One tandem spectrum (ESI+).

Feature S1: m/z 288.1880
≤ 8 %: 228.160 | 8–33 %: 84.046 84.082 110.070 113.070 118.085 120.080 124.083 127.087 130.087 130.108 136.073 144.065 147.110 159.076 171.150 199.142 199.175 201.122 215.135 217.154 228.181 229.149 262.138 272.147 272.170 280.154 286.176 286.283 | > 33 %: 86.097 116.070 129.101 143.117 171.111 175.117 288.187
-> Tentative composition C13H26N3O4+. This scan alone may not settle the call. Confidence 0.70. Eluted at 112 s.
Structure candidates for C13H25N3O4 [M+H]+, most likely first: Gly-Ile-Val, CCC(C)C(NC(=O)CN)C(=O)NC(C(=O)O)C(C)C (0.13) | Gly-Leu-Val, CC(C)CC(NC(=O)CN)C(=O)NC(C(=O)O)C(C)C (0.05) | Leu-Gly-Val, CC(C)CC(N)C(=O)NCC(=O)NC(C(=O)O)C(C)C (0.03) | something else (0.79)

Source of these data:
Species: Mus musculus
Acquired on: maXis
Preparation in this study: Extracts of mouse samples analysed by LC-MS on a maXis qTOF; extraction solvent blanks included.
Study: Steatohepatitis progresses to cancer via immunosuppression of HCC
